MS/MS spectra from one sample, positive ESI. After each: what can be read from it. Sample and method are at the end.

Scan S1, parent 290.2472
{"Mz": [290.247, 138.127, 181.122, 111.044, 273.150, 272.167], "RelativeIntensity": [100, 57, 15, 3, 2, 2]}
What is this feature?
Ion formula C19H32NO+; adduct and structure open. This scan alone may not settle the call. Confidence 0.94. Retention 435 s.
Fragment ions: 138.127 C9H16N+ | 290.247 C19H32NO+ precursor

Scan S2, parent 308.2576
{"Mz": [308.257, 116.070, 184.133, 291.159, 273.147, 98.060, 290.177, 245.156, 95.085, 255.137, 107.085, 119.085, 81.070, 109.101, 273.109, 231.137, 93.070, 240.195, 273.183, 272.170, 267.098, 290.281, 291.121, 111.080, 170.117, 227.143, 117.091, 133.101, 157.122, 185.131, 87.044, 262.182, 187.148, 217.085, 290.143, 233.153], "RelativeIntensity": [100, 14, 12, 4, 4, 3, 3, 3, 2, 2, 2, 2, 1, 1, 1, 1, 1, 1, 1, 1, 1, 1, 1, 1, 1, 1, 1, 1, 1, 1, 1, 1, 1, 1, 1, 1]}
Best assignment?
Tentative composition C19H34NO2+. This scan alone may not settle the call. Confidence 0.71. Retention 436 s.
Fragment ions: 81.070 C6H9+ | 87.044 C4H7O2+ | 93.070 C7H9+ | 95.085 C7H11+ | 98.060 C5H8NO+ | 107.085 C8H11+ | 109.101 C8H13+ | 111.080 C7H11O+ | 116.070 C5H10NO2+ | 117.091 C6H13O2+ | 119.085 C9H11+ | 157.122 C9H17O2+ | 170.117 C9H16NO2+ | 184.133 C10H18NO2+ | 240.195 C14H26NO2+ | 308.257 C19H34NO2+ precursor

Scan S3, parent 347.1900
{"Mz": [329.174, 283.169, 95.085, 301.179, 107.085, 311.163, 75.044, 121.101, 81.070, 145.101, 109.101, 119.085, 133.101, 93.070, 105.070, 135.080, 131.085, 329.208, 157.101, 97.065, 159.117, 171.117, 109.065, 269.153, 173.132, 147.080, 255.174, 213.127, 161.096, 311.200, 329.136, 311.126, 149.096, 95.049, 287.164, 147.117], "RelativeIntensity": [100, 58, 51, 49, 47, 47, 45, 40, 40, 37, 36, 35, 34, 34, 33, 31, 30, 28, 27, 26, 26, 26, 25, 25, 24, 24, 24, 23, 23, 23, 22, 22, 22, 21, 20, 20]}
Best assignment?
Likely calcium adduct ion: CaC16H34NO2Cl+. Confidence 0.64. Retention 438 s.

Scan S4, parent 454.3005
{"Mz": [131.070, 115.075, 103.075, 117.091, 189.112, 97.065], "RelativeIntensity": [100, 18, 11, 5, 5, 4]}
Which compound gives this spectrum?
Tentative composition C21H44NO9+. Confidence 0.66. Retention 438 s.
Fragment ions: 97.065 C6H9O+ | 103.075 C5H11O2+ | 115.075 C6H11O2+ | 117.091 C6H13O2+ | 131.070 C6H11O3+ | 189.112 C9H17O4+

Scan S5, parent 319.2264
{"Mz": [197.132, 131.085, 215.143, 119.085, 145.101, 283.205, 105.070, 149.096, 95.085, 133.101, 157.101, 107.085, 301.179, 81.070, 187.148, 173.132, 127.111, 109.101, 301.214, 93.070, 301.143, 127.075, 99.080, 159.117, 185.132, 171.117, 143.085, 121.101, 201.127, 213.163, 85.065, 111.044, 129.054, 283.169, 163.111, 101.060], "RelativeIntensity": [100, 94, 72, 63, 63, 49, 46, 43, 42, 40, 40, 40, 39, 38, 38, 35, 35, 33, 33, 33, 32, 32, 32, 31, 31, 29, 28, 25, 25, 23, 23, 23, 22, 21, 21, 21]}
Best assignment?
Ion formula C20H31O3+; adduct and structure open. Confidence 1.00. Retention 442 s.
Fragment ions: 81.070 C6H9+ | 85.065 C5H9O+ | 93.070 C7H9+ | 95.085 C7H11+ | 99.080 C6H11O+ | 101.060 C5H9O2+ | 105.070 C8H9+ | 107.085 C8H11+ | 109.101 C8H13+ | 111.044 C6H7O2+ | 119.085 C9H11+ | 127.075 C7H11O2+ | 127.111 C8H15O+ | 129.054 C6H9O3+ | 131.085 C10H11+ | 143.085 C11H11+ | 149.096 C10H13O+ | 157.101 C12H13+ | 163.111 C11H15O+ | 171.117 C13H15+ | 173.132 C13H17+ | 185.132 C14H17+ | 187.148 C14H19+ | 201.127 C14H17O+ | 213.163 C16H21+ | 215.143 C15H19O+ | 283.205 C20H27O+

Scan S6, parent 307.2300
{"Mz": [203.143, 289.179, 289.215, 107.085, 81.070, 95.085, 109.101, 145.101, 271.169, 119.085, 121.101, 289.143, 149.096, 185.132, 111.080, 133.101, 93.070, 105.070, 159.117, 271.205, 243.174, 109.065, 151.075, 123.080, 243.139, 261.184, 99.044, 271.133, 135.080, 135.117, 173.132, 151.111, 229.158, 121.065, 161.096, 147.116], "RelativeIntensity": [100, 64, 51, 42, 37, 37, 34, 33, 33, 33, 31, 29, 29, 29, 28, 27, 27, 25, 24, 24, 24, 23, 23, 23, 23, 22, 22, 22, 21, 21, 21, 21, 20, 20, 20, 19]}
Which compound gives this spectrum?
By mass alone: 107.085 C8H11+, 105.070 C8H9+, 99.044 C5H7O2+, 95.085 C7H11+, 93.070 C7H9+, 81.070 C6H9+. Retention 442 s.

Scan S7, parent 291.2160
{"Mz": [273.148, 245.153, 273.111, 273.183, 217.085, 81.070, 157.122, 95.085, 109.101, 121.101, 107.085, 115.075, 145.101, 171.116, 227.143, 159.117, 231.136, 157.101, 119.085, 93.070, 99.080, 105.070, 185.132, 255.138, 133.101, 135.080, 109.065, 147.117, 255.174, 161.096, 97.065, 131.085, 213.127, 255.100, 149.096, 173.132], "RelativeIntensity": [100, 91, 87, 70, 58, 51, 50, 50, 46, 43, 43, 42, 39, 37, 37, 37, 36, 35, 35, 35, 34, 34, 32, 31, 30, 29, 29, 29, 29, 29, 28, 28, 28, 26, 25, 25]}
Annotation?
Tentative composition C15H31O5+. Confidence 0.61. Retention 442 s.
Fragment ions: 81.070 C6H9+ | 93.070 C7H9+ | 95.085 C7H11+ | 97.065 C6H9O+ | 99.080 C6H11O+ | 105.070 C8H9+ | 107.085 C8H11+ | 109.065 C7H9O+ | 109.101 C8H13+ | 115.075 C6H11O2+ | 119.085 C9H11+ | 131.085 C10H11+ | 135.080 C9H11O+ | 149.096 C10H13O+ | 157.101 C12H13+ | 157.122 C9H17O2+ | 173.132 C13H17+

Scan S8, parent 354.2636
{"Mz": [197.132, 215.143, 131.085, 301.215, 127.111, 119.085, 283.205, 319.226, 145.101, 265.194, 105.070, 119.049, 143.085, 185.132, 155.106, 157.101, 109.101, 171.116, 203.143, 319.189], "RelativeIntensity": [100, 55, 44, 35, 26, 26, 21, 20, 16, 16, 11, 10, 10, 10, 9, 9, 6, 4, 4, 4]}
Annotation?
Tentative composition C20H36NO4+. Confidence 0.61. Retention 443 s.
Fragment ions: 105.070 C8H9+ | 109.101 C8H13+ | 119.049 C8H7O+ | 119.085 C9H11+ | 127.111 C8H15O+ | 131.085 C10H11+ | 143.085 C11H11+ | 155.106 C9H15O2+ | 157.101 C12H13+ | 171.116 C13H15+ | 185.132 C14H17+ | 265.194 C20H25+ | 283.205 C20H27O+ | 301.215 C20H29O2+ | 319.226 C20H31O3+

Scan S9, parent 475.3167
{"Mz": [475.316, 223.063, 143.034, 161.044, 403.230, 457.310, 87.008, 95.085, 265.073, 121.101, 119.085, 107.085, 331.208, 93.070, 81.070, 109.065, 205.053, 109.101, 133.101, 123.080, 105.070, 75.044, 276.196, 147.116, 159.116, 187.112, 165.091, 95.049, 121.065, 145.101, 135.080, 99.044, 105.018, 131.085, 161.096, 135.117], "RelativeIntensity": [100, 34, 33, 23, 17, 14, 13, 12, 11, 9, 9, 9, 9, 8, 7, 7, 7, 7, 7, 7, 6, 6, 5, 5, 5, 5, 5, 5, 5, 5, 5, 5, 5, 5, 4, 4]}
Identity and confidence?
Ion formula C27H43N2O5+; adduct and structure open. This scan alone may not settle the call. Confidence 0.93. Retention 445 s.
Fragment ions: 75.044 C3H7O2+ | 81.070 C6H9+ | 87.008 C3H3O3+ | 93.070 C7H9+ | 95.049 C6H7O+ | 95.085 C7H11+ | 99.044 C5H7O2+ | 105.018 C3H5O4+ | 105.070 C8H9+ | 107.085 C8H11+ | 109.065 C7H9O+ | 109.101 C8H13+ | 119.085 C9H11+ | 121.065 C8H9O+ | 123.080 C8H11O+ | 131.085 C10H11+ | 135.080 C9H11O+ | 135.117 C10H15+ | 143.034 C6H7O4+ | 161.044 C6H9O5+ | 161.096 C11H13O+ | 165.091 C10H13O2+ | 187.112 C13H15O+ | 223.063 C14H9NO2+• | 276.196 C17H26NO2+ | 475.316 C27H43N2O5+ precursor

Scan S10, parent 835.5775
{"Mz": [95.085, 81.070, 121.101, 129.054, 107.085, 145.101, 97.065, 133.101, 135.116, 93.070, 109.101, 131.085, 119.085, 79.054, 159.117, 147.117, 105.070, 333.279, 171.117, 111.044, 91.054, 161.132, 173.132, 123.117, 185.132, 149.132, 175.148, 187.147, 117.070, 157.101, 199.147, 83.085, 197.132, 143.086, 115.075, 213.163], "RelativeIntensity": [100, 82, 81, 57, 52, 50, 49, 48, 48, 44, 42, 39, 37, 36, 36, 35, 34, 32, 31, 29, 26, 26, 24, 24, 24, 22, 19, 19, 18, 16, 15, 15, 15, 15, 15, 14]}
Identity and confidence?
By mass alone: 173.132 C13H17+, 171.117 C13H15+, 161.132 C12H17+, 157.101 C12H13+, 149.132 C11H17+, 143.086 C11H11+, 135.116 C10H15+, 131.085 C10H11+, 129.054 C6H9O3+, 123.117 C9H15+, 119.085 C9H11+, 117.070 C9H9+, 115.075 C6H11O2+, 111.044 C6H7O2+, 109.101 C8H13+, 107.085 C8H11+, 105.070 C8H9+, 97.065 C6H9O+, 95.085 C7H11+, 93.070 C7H9+, 91.054 C7H7+, 83.085 C6H11+, 81.070 C6H9+, 79.054 C6H7+. Possible markers: 91.054 (benzyl or tropylium). Retention 446 s.

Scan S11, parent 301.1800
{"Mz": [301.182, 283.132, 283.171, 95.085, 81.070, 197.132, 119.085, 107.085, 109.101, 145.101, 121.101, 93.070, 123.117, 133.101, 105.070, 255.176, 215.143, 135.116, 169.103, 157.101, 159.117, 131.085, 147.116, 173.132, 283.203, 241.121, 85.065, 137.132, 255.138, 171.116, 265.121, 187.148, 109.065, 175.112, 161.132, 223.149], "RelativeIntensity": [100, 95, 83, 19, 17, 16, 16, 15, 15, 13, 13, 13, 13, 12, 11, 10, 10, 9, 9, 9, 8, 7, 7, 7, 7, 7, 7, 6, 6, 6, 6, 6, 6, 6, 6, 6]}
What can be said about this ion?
By mass alone: 173.132 C13H17+, 171.116 C13H15+, 161.132 C12H17+, 157.101 C12H13+, 137.132 C10H17+, 135.116 C10H15+, 131.085 C10H11+, 123.117 C9H15+, 119.085 C9H11+, 109.101 C8H13+, 109.065 C7H9O+, 107.085 C8H11+, 105.070 C8H9+, 95.085 C7H11+, 93.070 C7H9+, 85.065 C5H9O+, 81.070 C6H9+. Retention 447 s.

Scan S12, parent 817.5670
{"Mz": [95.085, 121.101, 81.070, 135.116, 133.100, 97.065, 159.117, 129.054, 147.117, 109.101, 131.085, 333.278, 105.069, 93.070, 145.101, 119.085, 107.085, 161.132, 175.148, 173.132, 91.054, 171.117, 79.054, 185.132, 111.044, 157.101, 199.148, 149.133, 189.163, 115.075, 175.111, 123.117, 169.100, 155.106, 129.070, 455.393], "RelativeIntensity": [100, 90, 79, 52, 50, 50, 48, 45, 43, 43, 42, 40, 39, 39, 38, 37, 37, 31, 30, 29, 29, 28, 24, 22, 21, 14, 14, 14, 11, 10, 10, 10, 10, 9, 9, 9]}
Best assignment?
By mass alone: 173.132 C13H17+, 171.117 C13H15+, 169.100 C13H13+, 161.132 C12H17+, 157.101 C12H13+, 155.106 C9H15O2+, 149.133 C11H17+, 135.116 C10H15+, 131.085 C10H11+, 129.070 C10H9+, 129.054 C6H9O3+, 123.117 C9H15+, 119.085 C9H11+, 115.075 C6H11O2+, 111.044 C6H7O2+, 109.101 C8H13+, 107.085 C8H11+, 105.069 C8H9+, 97.065 C6H9O+, 95.085 C7H11+, 93.070 C7H9+, 91.054 C7H7+, 81.070 C6H9+, 79.054 C6H7+. Possible markers: 91.054 (benzyl or tropylium). Retention 447 s.

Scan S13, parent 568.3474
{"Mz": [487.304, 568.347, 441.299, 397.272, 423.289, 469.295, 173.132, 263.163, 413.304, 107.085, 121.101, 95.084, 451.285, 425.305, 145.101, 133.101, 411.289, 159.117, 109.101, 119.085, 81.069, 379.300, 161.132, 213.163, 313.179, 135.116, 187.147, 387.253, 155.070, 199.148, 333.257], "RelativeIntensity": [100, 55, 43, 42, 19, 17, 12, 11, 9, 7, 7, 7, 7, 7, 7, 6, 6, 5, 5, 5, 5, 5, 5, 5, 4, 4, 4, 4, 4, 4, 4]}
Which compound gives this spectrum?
Formula candidates: C30H50NO9+ 0.59. Assuming C30H50NO9+: fragments: 487.304 C29H43O6+, 469.295 C29H41O5+, 451.285 C29H39O4+, 441.299 C28H41O4+, 425.305 C28H41O3+, 423.289 C28H39O3+, 413.304 C27H41O3+, 411.289 C27H39O3+, 387.253 C24H35O4+, 379.300 C27H39O+, 263.163 C16H23O3+, 213.163 C16H21+, 199.148 C15H19+, 187.147 C14H19+, 173.132 C13H17+, 161.132 C12H17+, 155.070 C8H11O3+, 135.116 C10H15+, 119.085 C9H11+, 109.101 C8H13+, 107.085 C8H11+, 81.069 C6H9+. Retention 450 s.

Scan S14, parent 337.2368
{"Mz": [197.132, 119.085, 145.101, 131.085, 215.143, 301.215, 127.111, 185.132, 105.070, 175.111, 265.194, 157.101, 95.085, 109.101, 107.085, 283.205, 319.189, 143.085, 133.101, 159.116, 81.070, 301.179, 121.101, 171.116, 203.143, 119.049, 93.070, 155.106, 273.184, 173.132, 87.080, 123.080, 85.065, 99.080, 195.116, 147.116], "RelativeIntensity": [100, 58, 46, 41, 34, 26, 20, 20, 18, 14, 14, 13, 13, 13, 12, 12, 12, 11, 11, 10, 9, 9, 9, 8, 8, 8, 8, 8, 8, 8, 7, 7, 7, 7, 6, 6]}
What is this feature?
Likely formula C20H32O4 ([M+H]+, ion C20H33O4+). Confidence 0.88. Retention 452 s.
Fragment ions: 81.070 C6H9+ | 85.065 C5H9O+ | 87.080 C5H11O+ | 93.070 C7H9+ | 95.085 C7H11+ | 99.080 C6H11O+ | 105.070 C8H9+ | 107.085 C8H11+ | 109.101 C8H13+ | 119.049 C8H7O+ | 119.085 C9H11+ | 123.080 C8H11O+ | 127.111 C8H15O+ | 131.085 C10H11+ | 143.085 C11H11+ | 155.106 C9H15O2+ | 157.101 C12H13+ | 171.116 C13H15+ | 173.132 C13H17+ | 175.111 C12H15O+ | 185.132 C14H17+ | 203.143 C14H19O+ | 265.194 C20H25+ | 273.184 C18H25O2+ | 283.205 C20H27O+ | 301.215 C20H29O2+

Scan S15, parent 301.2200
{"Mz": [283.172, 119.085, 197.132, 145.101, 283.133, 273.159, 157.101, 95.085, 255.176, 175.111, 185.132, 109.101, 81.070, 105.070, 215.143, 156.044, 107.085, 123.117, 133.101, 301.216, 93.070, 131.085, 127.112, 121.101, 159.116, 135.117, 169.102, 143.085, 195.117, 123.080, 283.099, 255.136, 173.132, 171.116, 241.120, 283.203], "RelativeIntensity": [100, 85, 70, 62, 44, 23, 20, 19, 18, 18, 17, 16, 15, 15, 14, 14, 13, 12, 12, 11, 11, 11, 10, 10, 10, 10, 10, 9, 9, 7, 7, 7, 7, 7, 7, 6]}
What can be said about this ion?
By mass alone: 127.112 C8H15O+, 123.117 C9H15+, 109.101 C8H13+, 95.085 C7H11+, 93.070 C7H9+, 81.070 C6H9+. Retention 452 s.

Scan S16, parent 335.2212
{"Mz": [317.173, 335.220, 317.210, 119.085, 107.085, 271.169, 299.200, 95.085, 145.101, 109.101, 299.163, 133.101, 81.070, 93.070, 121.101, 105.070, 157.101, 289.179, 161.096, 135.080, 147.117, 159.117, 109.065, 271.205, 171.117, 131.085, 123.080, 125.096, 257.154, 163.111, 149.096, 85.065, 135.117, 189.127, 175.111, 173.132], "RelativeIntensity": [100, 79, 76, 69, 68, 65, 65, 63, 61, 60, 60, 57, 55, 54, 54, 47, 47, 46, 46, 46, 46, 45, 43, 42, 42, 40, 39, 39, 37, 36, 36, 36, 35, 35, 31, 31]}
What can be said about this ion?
Ion formula C20H31O4+; adduct and structure open. Confidence 1.00. Retention 456 s.
Fragment ions: 81.070 C6H9+ | 85.065 C5H9O+ | 93.070 C7H9+ | 95.085 C7H11+ | 105.070 C8H9+ | 107.085 C8H11+ | 109.065 C7H9O+ | 109.101 C8H13+ | 119.085 C9H11+ | 123.080 C8H11O+ | 125.096 C8H13O+ | 131.085 C10H11+ | 135.080 C9H11O+ | 135.117 C10H15+ | 149.096 C10H13O+ | 157.101 C12H13+ | 161.096 C11H13O+ | 163.111 C11H15O+ | 171.117 C13H15+ | 173.132 C13H17+ | 175.111 C12H15O+ | 189.127 C13H17O+ | 257.154 C17H21O2+ | 271.169 C18H23O2+ | 271.205 C19H27O+ | 289.179 C18H25O3+ | 299.200 C20H27O2+ | 317.210 C20H29O3+ | 335.220 C20H31O4+ precursor
